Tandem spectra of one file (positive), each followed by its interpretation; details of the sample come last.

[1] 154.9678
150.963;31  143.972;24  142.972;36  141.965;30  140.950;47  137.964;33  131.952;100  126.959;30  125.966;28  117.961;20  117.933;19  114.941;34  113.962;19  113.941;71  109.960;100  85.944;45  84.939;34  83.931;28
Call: Likely inorganic or metal-containing ion. Confidence 0.65. Eluted at 797 s.

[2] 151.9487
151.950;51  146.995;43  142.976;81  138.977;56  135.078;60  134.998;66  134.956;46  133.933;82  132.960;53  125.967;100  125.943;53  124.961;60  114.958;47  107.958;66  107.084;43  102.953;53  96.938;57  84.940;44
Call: Likely inorganic or metal-containing ion. Confidence 0.65. Eluted at 798 s.

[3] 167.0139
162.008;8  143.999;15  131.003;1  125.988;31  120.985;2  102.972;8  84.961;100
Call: Probably not a sample metabolite as such: manganese adduct ion, MnC6H10NO+. Confidence 0.63. Eluted at 810 s.

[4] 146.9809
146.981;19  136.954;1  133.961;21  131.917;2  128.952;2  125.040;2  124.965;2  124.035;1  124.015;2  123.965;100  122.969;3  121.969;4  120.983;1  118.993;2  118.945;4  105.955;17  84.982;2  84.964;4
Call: Likely inorganic or metal-containing ion. Confidence 0.80. Eluted at 812 s.

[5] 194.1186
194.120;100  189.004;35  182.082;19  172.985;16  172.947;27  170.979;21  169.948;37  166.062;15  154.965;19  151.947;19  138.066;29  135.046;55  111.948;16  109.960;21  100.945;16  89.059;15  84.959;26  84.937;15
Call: Best ion formula, uncertain: C11H16NO2+. A better scan would help confirm this. Much of the strong signal is not assigned to this ion. Eluted at 821 s.

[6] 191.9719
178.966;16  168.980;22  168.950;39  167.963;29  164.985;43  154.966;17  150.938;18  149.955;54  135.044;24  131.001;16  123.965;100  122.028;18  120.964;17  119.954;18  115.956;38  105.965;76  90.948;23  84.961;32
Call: Likely inorganic or metal-containing ion. Confidence 0.65. Eluted at 826 s.

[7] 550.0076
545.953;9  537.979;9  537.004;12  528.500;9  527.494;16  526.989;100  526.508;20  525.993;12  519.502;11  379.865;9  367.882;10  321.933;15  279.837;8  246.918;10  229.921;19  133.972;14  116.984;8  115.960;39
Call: Likely inorganic or metal-containing ion. Confidence 0.65. Eluted at 830 s.

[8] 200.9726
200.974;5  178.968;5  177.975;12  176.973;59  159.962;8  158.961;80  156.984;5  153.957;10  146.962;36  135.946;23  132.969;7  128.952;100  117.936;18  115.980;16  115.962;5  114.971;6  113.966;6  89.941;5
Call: Likely inorganic or metal-containing ion. Confidence 0.80. Eluted at 831 s.

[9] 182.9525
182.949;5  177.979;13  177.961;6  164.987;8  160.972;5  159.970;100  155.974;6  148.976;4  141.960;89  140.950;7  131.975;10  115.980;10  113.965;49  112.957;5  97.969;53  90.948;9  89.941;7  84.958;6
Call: Likely inorganic or metal-containing ion. Confidence 0.80. Eluted at 834 s.

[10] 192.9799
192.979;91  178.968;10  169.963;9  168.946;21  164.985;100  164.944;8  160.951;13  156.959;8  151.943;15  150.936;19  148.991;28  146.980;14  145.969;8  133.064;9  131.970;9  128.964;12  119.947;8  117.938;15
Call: Mass differences fit CO to 164.985, CO2 to 148.991, CH2O2 + H2O to 128.964. Eluted at 846 s.

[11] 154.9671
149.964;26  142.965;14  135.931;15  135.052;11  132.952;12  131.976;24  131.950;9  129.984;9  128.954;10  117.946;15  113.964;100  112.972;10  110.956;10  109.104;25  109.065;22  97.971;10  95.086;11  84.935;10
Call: Likely inorganic or metal-containing ion. Confidence 0.65. Eluted at 854 s.

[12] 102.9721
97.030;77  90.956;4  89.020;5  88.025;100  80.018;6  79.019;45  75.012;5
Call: No annotation. Eluted at 854 s.

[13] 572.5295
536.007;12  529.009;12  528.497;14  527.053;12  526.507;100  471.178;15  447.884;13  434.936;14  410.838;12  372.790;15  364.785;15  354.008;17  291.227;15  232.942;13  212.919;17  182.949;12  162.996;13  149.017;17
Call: Likely inorganic or metal-containing ion. Confidence 0.65. Eluted at 859 s.

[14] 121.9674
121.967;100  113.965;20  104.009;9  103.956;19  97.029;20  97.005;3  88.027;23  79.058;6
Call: Likely inorganic or metal-containing ion. Confidence 0.80. Eluted at 862 s.

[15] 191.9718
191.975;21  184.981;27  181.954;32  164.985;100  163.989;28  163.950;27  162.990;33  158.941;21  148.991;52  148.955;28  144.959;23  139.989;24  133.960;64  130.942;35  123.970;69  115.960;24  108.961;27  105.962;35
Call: Likely inorganic or metal-containing ion. Confidence 0.65. Eluted at 863 s.

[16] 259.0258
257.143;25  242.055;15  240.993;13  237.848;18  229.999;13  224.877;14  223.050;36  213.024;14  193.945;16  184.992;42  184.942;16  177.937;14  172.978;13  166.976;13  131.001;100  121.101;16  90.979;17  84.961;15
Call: Mass differences fit HCl to 223.050. Eluted at 868 s.

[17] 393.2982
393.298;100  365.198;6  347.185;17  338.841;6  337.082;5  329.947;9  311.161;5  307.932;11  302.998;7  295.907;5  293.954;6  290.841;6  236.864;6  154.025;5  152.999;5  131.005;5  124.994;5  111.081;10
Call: Best ion formula, uncertain: C22H42NaO4+. This ion alone may not settle the call. Eluted at 877 s.

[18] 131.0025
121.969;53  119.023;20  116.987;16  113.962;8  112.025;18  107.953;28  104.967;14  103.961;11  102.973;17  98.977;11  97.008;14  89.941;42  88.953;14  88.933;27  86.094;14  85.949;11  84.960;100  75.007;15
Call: Likely inorganic or metal-containing ion. Confidence 0.65. Eluted at 885 s.

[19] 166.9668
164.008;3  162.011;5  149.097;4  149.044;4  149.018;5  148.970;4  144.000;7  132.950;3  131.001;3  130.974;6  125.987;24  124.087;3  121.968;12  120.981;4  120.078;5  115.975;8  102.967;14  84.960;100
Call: Likely inorganic or metal-containing ion. Confidence 0.80. Eluted at 887 s.

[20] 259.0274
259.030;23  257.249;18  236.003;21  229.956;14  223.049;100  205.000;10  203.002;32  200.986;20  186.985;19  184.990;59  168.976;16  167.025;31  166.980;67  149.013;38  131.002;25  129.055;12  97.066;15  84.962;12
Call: No confident match or formula. Eluted at 888 s.

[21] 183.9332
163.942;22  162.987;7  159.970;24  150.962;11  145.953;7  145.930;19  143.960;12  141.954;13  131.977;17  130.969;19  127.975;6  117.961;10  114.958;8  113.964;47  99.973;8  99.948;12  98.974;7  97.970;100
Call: Likely inorganic or metal-containing ion. Confidence 0.65. Eluted at 901 s.

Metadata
Organism: Mus musculus
Acquired on: maXis 4G
Preparation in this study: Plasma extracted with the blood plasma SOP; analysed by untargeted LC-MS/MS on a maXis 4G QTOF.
Group: germ-free mouse
Study: Nobel twin study blood plasma
Accession: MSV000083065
